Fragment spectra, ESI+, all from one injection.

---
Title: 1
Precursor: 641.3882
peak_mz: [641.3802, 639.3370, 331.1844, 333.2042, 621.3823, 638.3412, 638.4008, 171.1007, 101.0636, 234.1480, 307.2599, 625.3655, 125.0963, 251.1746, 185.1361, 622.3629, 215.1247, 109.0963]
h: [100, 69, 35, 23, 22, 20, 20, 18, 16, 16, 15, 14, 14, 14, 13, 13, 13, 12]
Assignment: Mass differences fit HF to 621.3823. By mass alone: 125.0963 C8H13O+. Eluted at 5.6 min.

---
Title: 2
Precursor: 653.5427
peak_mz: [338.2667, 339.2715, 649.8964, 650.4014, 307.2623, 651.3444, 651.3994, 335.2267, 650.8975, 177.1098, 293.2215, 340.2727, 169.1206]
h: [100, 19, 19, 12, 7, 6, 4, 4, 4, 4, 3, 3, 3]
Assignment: [2M+Na]+ of C18H37NO3; a weak lead is N,N-bis(2-hydroxyethyl)tetradecanamide, CCCCCCCCCCCCCC(=O)N(CCO)CCO or something close to it. Likely class: Fatty Acyls. This ion alone may not settle the call. Eluted at 5.8 min.

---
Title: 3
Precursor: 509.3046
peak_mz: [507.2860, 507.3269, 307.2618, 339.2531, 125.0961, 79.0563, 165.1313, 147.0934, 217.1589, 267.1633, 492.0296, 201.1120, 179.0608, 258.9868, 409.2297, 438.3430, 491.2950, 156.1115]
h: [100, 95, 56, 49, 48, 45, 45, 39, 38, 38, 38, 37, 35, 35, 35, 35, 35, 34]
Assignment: Mass differences fit H2O to 491.2950. Main product ions: 339.2531 C20H35O4+, 307.2618 C20H35O2+, 125.0961 C8H13O+. Best ion formula, uncertain: C27H45N2O5S+. Eluted at 5.5 min.

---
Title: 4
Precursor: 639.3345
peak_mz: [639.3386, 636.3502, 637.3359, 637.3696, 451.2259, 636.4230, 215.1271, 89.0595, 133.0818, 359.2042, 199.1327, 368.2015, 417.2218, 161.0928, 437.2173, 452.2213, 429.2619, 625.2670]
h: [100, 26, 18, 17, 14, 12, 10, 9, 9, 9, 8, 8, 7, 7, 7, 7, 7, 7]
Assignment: By mass alone: 89.0595 C4H9O2+. Possible markers: 89.0595 (polyethylene glycol unit). Eluted at 5.3 min.

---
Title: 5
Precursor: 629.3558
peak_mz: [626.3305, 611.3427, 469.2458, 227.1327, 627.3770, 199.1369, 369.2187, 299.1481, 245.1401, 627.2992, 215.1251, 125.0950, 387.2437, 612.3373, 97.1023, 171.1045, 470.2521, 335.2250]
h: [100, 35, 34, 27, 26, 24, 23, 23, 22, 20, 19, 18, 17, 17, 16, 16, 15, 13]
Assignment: Mass differences fit H2O to 611.3427. Eluted at 5.1 min.

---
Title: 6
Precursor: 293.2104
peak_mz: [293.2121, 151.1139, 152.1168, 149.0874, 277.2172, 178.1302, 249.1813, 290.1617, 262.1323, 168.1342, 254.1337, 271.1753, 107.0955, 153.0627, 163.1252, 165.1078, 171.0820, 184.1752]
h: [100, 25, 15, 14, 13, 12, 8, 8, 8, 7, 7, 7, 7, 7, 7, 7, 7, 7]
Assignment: The ion is C18H29O3+. This scan alone may not settle the call. Eluted at 5.5 min.

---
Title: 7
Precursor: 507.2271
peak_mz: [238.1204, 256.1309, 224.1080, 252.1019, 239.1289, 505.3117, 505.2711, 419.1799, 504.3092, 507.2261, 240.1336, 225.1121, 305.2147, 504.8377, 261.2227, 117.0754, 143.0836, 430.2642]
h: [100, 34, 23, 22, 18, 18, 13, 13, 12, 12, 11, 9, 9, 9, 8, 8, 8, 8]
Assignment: Likely Asperphenamate, O=C(NC(COC(=O)C(Cc1ccccc1)NC(=O)c1ccccc1)Cc1ccccc1)c1ccccc1 (C32H30N2O4, [M+H]+). Eluted at 5.6 min.

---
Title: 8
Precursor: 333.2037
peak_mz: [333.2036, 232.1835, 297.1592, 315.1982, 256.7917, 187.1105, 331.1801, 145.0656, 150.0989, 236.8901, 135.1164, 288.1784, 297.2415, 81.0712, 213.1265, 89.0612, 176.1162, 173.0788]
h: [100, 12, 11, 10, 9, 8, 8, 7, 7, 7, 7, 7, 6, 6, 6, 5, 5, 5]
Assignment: The ion is C18H30NaO4+. This ion alone may not settle the call. Eluted at 5.5 min.

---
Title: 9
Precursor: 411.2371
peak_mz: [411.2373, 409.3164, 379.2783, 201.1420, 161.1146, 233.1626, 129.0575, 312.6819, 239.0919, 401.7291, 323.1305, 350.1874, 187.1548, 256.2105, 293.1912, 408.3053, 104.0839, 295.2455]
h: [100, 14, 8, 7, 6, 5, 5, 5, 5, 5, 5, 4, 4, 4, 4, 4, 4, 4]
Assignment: Best ion formula, uncertain: C22H35O7+. This scan alone may not settle the call. Eluted at 5.3 min.

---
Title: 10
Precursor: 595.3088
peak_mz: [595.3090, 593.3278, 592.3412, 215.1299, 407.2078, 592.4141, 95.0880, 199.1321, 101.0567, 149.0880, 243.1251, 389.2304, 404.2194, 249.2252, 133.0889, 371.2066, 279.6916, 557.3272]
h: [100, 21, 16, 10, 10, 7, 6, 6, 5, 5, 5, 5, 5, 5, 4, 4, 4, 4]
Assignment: Best ion formula, uncertain: C30H44N4NaO7+. This ion alone may not settle the call. Eluted at 5.2 min.

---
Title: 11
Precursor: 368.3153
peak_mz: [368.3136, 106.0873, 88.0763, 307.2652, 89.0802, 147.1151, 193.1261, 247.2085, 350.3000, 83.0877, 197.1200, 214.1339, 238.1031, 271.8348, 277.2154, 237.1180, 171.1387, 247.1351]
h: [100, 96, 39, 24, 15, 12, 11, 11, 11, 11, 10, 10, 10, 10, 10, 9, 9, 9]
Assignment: Main product ions: 171.1387 C10H19O2+, 88.0763 C4H10NO+. Best ion formula, uncertain: C22H42NO3+. Eluted at 5.3 min.

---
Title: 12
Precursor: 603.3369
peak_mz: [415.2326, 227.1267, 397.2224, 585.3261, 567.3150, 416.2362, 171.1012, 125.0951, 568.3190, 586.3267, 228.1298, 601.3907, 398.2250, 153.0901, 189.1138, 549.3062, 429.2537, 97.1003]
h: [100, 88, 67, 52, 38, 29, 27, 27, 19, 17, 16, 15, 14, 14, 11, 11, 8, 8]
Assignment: Mass differences fit H2O to 585.3261, 2 H2O to 567.3150, 3 H2O to 549.3062. Assigned ions: 585.3261 C30H49O11+, 415.2326 C21H35O8+, 397.2224 C21H33O7+, 227.1267 C12H19O4+. Best ion formula, uncertain: C30H51O12+. Eluted at 5.1 min.

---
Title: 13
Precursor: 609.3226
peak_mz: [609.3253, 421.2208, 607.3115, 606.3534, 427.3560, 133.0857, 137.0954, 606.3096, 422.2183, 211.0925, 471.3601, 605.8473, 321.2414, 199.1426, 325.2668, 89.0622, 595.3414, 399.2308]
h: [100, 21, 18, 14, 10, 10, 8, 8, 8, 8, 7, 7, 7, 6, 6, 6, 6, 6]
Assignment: Best ion formula, uncertain: C30H50NaO11+. This ion alone may not settle the call. Eluted at 5.4 min.

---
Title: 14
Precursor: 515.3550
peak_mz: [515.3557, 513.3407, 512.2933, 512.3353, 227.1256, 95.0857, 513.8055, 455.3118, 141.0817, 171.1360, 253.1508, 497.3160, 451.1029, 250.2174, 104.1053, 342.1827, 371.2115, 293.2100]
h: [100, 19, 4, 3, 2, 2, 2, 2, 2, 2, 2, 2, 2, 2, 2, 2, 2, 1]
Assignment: Best ion formula, uncertain: C28H51O8+. This scan alone may not settle the call. Eluted at 5.5 min.

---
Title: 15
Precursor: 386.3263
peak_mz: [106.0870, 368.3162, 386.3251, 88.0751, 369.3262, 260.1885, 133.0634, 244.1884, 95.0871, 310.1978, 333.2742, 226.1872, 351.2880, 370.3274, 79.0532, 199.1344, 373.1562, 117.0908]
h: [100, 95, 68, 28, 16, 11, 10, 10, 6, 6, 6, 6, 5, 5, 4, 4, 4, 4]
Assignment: Mass differences fit H2O to 368.3162. The ion is C22H44NO4+. This scan alone may not settle the call. Eluted at 5.7 min.

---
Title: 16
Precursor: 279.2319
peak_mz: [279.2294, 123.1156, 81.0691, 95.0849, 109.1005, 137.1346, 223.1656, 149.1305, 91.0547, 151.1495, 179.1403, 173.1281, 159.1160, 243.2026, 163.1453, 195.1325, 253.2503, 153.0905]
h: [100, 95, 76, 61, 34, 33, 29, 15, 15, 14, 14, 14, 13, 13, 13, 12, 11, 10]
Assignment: By mass alone: 109.1005 C8H13+, 95.0849 C7H11+, 91.0547 C7H7+, 81.0691 C6H9+. Possible markers: 91.0547 (benzyl or tropylium). Eluted at 5.7 min.

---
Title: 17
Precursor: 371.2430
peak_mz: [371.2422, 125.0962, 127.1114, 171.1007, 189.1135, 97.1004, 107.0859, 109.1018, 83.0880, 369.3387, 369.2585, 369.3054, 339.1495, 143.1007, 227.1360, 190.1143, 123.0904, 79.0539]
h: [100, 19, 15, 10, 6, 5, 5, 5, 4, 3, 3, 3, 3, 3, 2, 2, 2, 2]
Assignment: Best ion formula, uncertain: C20H35O6+. This scan alone may not settle the call. Eluted at 5.4 min.

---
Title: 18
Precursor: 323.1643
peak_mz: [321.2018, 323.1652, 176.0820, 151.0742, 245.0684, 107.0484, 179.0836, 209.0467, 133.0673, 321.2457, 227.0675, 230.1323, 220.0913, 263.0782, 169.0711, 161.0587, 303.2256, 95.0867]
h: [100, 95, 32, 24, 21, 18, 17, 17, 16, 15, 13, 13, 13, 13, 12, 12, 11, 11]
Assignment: Best ion formula, uncertain: C21H23O3+. This scan alone may not settle the call. Eluted at 5.1 min.

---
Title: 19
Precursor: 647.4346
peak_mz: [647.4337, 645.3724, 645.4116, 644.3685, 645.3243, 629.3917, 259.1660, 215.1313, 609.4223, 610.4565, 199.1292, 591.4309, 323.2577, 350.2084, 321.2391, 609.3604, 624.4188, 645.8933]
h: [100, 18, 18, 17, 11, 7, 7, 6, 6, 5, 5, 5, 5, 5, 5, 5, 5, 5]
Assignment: Not annotated. Eluted at 5.5 min.

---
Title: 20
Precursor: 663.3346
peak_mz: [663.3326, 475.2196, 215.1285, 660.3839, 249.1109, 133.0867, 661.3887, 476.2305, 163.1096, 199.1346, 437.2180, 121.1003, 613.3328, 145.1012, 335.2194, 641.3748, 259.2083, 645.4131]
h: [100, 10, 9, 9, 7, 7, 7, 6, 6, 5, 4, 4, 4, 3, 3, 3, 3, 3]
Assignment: Best ion formula, uncertain: C33H52NaO12+. This scan alone may not settle the call. Eluted at 5.4 min.

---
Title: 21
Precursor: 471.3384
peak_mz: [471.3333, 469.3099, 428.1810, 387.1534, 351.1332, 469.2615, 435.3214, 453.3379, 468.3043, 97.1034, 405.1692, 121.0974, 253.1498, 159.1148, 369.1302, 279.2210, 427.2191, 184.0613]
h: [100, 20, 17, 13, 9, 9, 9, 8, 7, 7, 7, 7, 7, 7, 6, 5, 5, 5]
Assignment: By mass alone: 121.0974 C4H13N2O2+. Eluted at 5.4 min.

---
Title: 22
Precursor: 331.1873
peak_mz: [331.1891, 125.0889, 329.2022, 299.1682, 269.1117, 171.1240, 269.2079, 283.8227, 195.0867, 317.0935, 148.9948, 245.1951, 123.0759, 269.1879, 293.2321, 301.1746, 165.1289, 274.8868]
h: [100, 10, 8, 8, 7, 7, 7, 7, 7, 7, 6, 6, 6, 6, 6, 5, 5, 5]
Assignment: The ion is C18H28NaO4+. This scan alone may not settle the call. Eluted at 5.6 min.

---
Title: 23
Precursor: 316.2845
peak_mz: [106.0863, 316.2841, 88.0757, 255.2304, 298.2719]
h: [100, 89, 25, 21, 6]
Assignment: Assigned ions: 255.2304 C16H31O2+, 106.0863 C4H12NO2+, 88.0757 C4H10NO+. Likely N,N-bis(2-hydroxyethyl)tetradecanamide, CCCCCCCCCCCCCC(=O)N(CCO)CCO or a close isomer (C18H37NO3, [M+H]+). Likely class: Fatty Acyls. Eluted at 5.8 min.
Possible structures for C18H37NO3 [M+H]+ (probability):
  0.73 N,N-bis(2-hydroxyethyl)tetradecanamide, CCCCCCCCCCCCCC(=O)N(CCO)CCO
  0.27 not listed

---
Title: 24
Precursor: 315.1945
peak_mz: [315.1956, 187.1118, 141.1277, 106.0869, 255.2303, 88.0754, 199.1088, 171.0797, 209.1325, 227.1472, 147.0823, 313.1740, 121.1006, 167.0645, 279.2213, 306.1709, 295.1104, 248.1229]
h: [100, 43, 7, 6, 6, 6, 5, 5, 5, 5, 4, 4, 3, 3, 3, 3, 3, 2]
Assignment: By mass alone: 141.1277 C9H17O+, 121.1006 C9H13+, 106.0869 C4H12NO2+, 88.0754 C4H10NO+. Eluted at 5.5 min.

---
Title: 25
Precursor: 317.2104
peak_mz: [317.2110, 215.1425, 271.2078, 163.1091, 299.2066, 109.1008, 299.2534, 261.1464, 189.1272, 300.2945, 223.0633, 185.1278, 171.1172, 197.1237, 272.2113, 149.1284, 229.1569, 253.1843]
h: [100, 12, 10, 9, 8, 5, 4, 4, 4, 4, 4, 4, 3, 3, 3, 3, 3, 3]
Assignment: Main product ions: 215.1425 C15H19O+, 109.1008 C8H13+. Best ion formula, uncertain: C20H29O3+. Eluted at 5.3 min.
